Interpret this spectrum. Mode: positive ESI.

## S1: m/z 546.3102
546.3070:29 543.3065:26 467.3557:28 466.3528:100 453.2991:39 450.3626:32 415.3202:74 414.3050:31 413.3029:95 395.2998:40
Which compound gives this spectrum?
Mass differences fit SO3 to 466.3528. No confident formula. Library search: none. tR 5.8 min.

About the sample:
Sample origin: Mus musculus
Acquired on: maXis
Preparation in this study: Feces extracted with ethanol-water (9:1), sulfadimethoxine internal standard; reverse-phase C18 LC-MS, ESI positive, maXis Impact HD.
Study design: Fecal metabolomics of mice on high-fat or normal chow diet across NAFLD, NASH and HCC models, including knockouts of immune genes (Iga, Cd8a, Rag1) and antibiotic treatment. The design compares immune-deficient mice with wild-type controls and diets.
Time: 11 months
Treatment: high-fat diet
Genotype: wild type
Material: feces
Strain: C57Bl/6
Method: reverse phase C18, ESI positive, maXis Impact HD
Extract: ethanol-water (9:1)
Antibiotics: none
Health: NASH, obesity, HCC
Study: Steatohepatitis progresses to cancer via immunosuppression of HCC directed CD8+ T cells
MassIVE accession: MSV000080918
